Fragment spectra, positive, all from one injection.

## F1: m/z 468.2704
- main peaks (over 10%): 262.1411 [C13H21NNaO3+], 450.2610 [C26H37NNaO4+], 468.2725 [C26H39NNaO5+ (precursor)]
- other peaks (up to 10%): 95.0852 [C7H11+], 236.0891 [C10H15NNaO4+], 255.1722 [C16H24NaO+], 273.1827 [C16H26NaO2+], 367.2632 [C25H35O2+], 427.2828, 451.2636
ID: Ion C26H39NNaO5+, likely [M+Na]+ of C26H39NO5; structure open. This scan alone may not settle the call. (p = 0.88). Eluted at 370 s.

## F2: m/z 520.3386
- main peaks (over 10%): 86.0963 [C5H12N+], 104.1068 [C5H14NO+], 184.0731 [C5H15NO4P+], 306.2786 [C20H36NO+], 520.3395 [C26H51NO7P+ (precursor)]
- other peaks (up to 10%): 74.0963 [C4H12N+], 86.0599 [C4H8NO+], 124.9997 [C2H6O4P+], 146.9814, 502.3299 [C26H49NO6P+]
ID: Ion C26H51NO7P+, likely [M+H]+ of C26H50NO7P; structure open. (p = 0.92). Eluted at 380 s.

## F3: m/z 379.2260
- main peaks (over 10%): 91.0541 [C7H7+], 99.0803 [C6H11O+], 132.0806, 201.1271 [C14H17O+], 247.1475 [C19H19+], 275.1426 [C20H19O+], 293.1531 [C20H21O2+], 333.2196 [C24H29O+], 361.2150 [C25H29O2+], 379.2264 [C25H31O3+ (precursor)]
ID: Ion formula probably C25H31O3+. (p = 0.86). Eluted at 365 s.

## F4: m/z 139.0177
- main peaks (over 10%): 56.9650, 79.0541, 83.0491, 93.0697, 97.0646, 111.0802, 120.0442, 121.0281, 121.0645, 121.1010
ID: Probably not a sample metabolite as such: calcium adduct ion, CaC4H7N2O+. This scan alone may not settle the call. (p = 0.77). Eluted at 369 s.

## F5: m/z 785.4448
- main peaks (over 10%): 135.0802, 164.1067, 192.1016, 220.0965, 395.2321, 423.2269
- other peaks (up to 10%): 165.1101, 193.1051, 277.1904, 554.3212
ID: Low-mass fragments fit 164.1067 C10H14NO+, 135.0802 C9H11O+. Eluted at 382 s.

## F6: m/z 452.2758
- main peaks (over 10%): 236.0889 [C10H15NNaO4+], 452.2767 [C26H39NNaO4+ (precursor)]
- other peaks (up to 10%): 86.0962 [C5H12N+], 95.0854 [C7H11+], 161.1323 [C12H17+], 257.1872 [C16H26NaO+], 380.2183 [C22H31NNaO3+], 410.1937, 434.2664 [C26H37NNaO3+], 435.2687
ID: [M+Na]+ of C26H39NO4; probably Antibiotic PF 1052, CCC(C)C1C(=O)C(=C(O)C2C3C(C)CC(C)CC3C=CC2C2(C)OC2C)C(=O)N1C or a near isomer. (p = 0.79). Eluted at 369 s.
Candidates for C26H39NO4 [M+Na]+, with the chance of each: Antibiotic PF 1052, CCC(C)C1C(=O)C(=C(O)C2C3C(C)CC(C)CC3C=CC2C2(C)OC2C)C(=O)N1C 0.41; C=C(C(C)O)C1C=CC2CC(C)CC(C)C2C1C(O)=C1C(=O)C(C(C)CC)N(C)C1=O 0.04; Myceliothermophin F, CC=C(C)C1C(C)=CC2(C)CC(C)(O)CCC2C1C(=O)C1=CC(O)(CC(C)C)NC1=O 0.03; not listed 0.52

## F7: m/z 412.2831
- main peaks (over 10%): 170.1171 [C9H16NO2+], 182.1172 [C10H16NO2+], 214.1069, 355.2132 [C22H29NO3+•], 394.2731 [C26H36NO2+], 412.2834 [C26H38NO3+ (precursor)]
- other peaks (up to 10%): 213.1633 [C16H21+], 225.1633 [C17H21+], 243.1738 [C17H23O+], 316.2259 [C20H30NO2+]
ID: Ion formula C26H38NO3+; adduct and structure open. (p = 0.99). Eluted at 382 s.

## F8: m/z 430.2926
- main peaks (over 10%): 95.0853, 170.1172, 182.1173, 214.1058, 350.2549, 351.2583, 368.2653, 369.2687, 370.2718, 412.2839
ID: Ion formula probably C26H40NO4+. This scan alone may not settle the call. Eluted at 376 s.

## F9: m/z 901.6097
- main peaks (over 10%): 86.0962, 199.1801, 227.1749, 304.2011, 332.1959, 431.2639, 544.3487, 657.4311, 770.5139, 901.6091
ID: Low-mass fragments fit 86.0962 C5H12N+. Possible markers: 86.0962 (leucine or isoleucine immonium). Eluted at 372 s.

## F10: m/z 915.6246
- main peaks (over 10%): 86.0962 [C5H12N+], 199.1801 [C11H23N2O+], 227.1749 [C12H23N2O2+], 350.2063 [C18H28N3O4+], 417.2854, 463.2902, 576.3736 [C30H50N5O6+], 802.5403 [C42H72N7O8+], 897.6147 [C48H81N8O8+], 915.6238 [C48H83N8O9+ (precursor)]
ID: Ion formula probably C48H83N8O9+. This scan alone may not settle the call. (p = 0.74). Eluted at 373 s.

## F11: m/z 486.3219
- main peaks (over 10%): 213.1272 [C15H17O+], 300.1641, 349.2518 [C25H33O+], 350.2551, 367.2622 [C25H35O2+], 368.2655, 385.2731 [C25H37O3+], 427.2833 [C27H39O4+], 454.2565
- other peaks (up to 10%): 321.2563 [C24H33+]
ID: Ion formula probably C29H44NO5+. (p = 0.59). Eluted at 376 s.

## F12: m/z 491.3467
- main peaks (over 10%): 155.0102, 196.1330 [C11H18NO2+], 214.1071 [C10H16NO4+], 265.1583 [C19H21O+], 337.2731 [C21H37O3+], 384.2903 [C25H38NO2+], 392.2578 [C26H34NO2+], 410.2680 [C26H36NO3+], 428.2792 [C26H38NO4+], 450.2628
ID: Ion formula probably C28H47N2O5+. This scan alone may not settle the call. (p = 0.71). Eluted at 380 s.

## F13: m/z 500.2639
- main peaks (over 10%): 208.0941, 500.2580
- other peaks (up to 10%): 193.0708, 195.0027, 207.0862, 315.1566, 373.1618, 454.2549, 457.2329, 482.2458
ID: Not annotated. Eluted at 374 s.

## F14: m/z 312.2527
- main peaks (over 10%): 67.0542 [C5H7+], 69.0698 [C5H9+], 81.0697 [C6H9+], 86.0598, 93.0697 [C7H9+], 95.0854 [C7H11+], 109.1010 [C8H13+], 123.1165 [C9H15+], 277.2156 [C18H29O2+], 294.2784
ID: Ion formula C18H34NO3+; adduct and structure open. (p = 0.98). Eluted at 367 s.

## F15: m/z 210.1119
- main peaks (over 10%): 112.0391 [C5H6NO2+], 154.0496 [C7H8NO3+], 168.0651 [C8H10NO3+]
- other peaks (up to 10%): 126.0547, 150.0547, 151.1116, 155.0530, 170.0960, 170.1169, 210.1120 [C11H16NO3+ (precursor)]
ID: Ion C11H16NO3+, likely [M+H]+ of C11H15NO3; structure open. (p = 0.88). Eluted at 369 s.

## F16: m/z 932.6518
- main peaks (over 10%): 86.0962 [C5H12N+], 104.9921, 227.1750 [C12H23N2O2+], 350.2066 [C18H28N3O4+], 407.2545, 429.2364, 463.2903, 489.2576, 897.6143 [C48H81N8O8+], 915.6248 [C48H83N8O9+]
ID: Ion formula probably C48H86N9O9+. This scan alone may not settle the call. (p = 0.77). Eluted at 374 s.

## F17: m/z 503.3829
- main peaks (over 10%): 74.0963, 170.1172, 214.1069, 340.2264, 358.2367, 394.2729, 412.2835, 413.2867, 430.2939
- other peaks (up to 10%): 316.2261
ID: Low-mass fragments fit 170.1172 C9H16NO2+, 74.0963 C4H12N+. Formula candidates: C30H51N2O4+ (67% of fragment height). Eluted at 384 s.

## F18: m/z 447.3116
- main peaks (over 10%): 85.0646 [C5H9O+], 113.0595 [C6H9O2+], 161.1321 [C12H17+], 170.1172, 214.1069, 269.1895 [C19H25O+], 411.2874 [C27H39O3+], 428.2790, 429.2983 [C27H41O4+], 447.3093 [C27H43O5+ (precursor)]
ID: Ion formula probably C27H43O5+. (p = 0.77). Eluted at 367 s.

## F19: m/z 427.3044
- main peaks (over 10%): 81.0697 [C6H9+], 83.0854 [C6H11+], 95.0853 [C7H11+], 109.1010 [C8H13+], 170.1173, 213.1633 [C16H21+], 214.1069, 367.2625, 408.2521, 410.2686
ID: Ion C24H43O6+, likely [M+H]+ of C24H42O6; structure open. (p = 0.80). Eluted at 371 s.

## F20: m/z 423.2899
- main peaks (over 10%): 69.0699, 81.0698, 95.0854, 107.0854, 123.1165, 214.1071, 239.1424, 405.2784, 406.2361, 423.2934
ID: Losses from the precursor: H2O to 405.2784. Low-mass fragments fit 123.1165 C9H15+, 107.0854 C8H11+, 95.0854 C7H11+, 81.0698 C6H9+, 69.0699 C5H9+. Eluted at 378 s.

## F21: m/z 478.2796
- main peaks (over 10%): 222.0734, 438.2605 [C24H38O7+•]
- other peaks (up to 10%): 85.1010 [C6H13+], 264.1591 [C15H22NO3+], 306.2784 [C20H36NO+], 337.2727 [C21H37O3+], 420.2500, 436.2449, 442.2571 [C26H36NO5+], 460.2678 [C26H38NO6+]
ID: Ion formula probably C26H40NO7+. This scan alone may not settle the call. (p = 0.63). Eluted at 378 s.

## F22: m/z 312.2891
- main peaks (over 10%): 67.0542 [C5H7+], 69.0698 [C5H9+], 81.0697 [C6H9+], 83.0854 [C6H11+], 86.0599 [C4H8NO+], 95.0853 [C7H11+], 109.1010 [C8H13+], 264.2681 [C18H34N+], 294.2784 [C19H36NO+], 295.2817
ID: A weak lead: SPB 19:2;O2, C19H37NO2, [M+H]+. (p = 0.88). Eluted at 364 s.

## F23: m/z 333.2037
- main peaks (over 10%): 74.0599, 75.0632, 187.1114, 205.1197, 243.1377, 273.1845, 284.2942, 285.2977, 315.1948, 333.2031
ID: Ion formula probably C18H30NaO4+. This scan alone may not settle the call. Eluted at 379 s.

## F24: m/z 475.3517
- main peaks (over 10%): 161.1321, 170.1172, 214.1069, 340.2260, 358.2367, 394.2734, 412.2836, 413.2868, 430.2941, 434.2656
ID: Losses from the precursor: C2H7N to 430.2941. Low-mass fragments fit 170.1172 C9H16NO2+, 161.1321 C12H17+. Eluted at 383 s.

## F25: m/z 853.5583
- main peaks (over 10%): 81.0698 [C6H9+], 93.0697 [C7H9+], 95.0853 [C7H11+], 107.0853 [C8H11+], 109.1010 [C8H13+], 121.1009 [C9H13+], 133.1009 [C10H13+], 135.1166 [C10H15+], 147.1165 [C11H15+], 149.1322 [C11H17+]
ID: Ion formula probably C54H77O8+. Another ion of the same compound would help confirm this. (p = 0.87). Eluted at 373 s.

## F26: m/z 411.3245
- main peaks (over 10%): 83.0854 [C6H11+], 85.0646 [C5H9O+], 109.1010 [C8H13+], 145.1009 [C11H13+], 147.1166 [C11H15+], 182.1173, 214.1070, 253.1946 [C19H25+], 269.1895 [C19H25O+], 411.3263 [C28H43O2+ (precursor)]
ID: Ion formula probably C28H43O2+. (p = 0.63). Eluted at 372 s.

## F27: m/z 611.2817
- main peaks (over 10%): 491.2253 [C25H32N4NaO5+], 611.2814 [C33H40N4NaO6+ (precursor)]
- other peaks (up to 10%): 237.1205 [C10H18N2NaO3+], 295.1046 [C15H16N2NaO3+], 334.1728 [C15H25N3NaO4+], 394.1725 [C20H25N3NaO4+], 415.1619, 468.2246 [C27H31N3NaO3+], 514.2300 [C28H33N3NaO5+], 583.2875 [C32H40N4NaO5+]
ID: Ion formula probably C33H40N4NaO6+. (p = 0.58). Eluted at 370 s.
Candidates for C33H40N4O6 [M+Na]+, with the chance of each: CC(C)C1NC(=O)C2CCCN2C(=O)C(Cc2ccccc2)NC(=O)C(Cc2ccccc2)OC(=O)C2CCCN2C1=O (in silico) 0.13; not listed 0.87

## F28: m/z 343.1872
- main peaks (over 10%): 299.1974 [C18H28NaO2+], 300.2007, 343.1870 [C19H28NaO4+ (precursor)]
- other peaks (up to 10%): 156.1020, 200.0915, 325.1764, 326.2110, 340.2235
ID: Ion C19H28NaO4+, likely [M+Na]+ of C19H28O4; structure open. (p = 0.78). Eluted at 365 s.

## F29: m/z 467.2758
- main peaks (over 10%): 467.2748 [C27H40NaO5+ (precursor)]
- other peaks (up to 10%): 218.1144, 219.1227 [C10H19O5+], 349.2510 [C25H33O+], 367.2623 [C25H35O2+], 407.2542 [C25H36NaO3+], 425.2653 [C25H38NaO4+], 426.2703, 448.2461, 450.2616
ID: Ion formula C27H40NaO5+; adduct and structure open. This scan alone may not settle the call. (p = 0.95). Eluted at 375 s.
Candidates for C27H40O5 [M+Na]+, with the chance of each: COC(=O)CCC(C)C1CCC2C3CCC4CC(OC(C)=O)CCC4(C)C3=CC(=O)C12C 0.10; not listed 0.90

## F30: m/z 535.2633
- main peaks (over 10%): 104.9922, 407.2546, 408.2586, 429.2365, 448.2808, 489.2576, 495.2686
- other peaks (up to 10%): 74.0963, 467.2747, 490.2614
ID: Losses from the precursor: CH2O2 to 489.2576. Low-mass fragments fit 74.0963 C4H12N+. Eluted at 377 s.

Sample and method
Sample origin: Alternaria
Instrument: Q Exactive
Preparation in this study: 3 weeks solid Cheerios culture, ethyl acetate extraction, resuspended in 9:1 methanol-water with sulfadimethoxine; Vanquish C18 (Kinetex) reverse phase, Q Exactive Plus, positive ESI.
Material: fungal culture extract
Method: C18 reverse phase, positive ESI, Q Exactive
Extract: ethyl acetate
Time: 3 weeks
Project: Chemical and Genetic Fungal Diversity
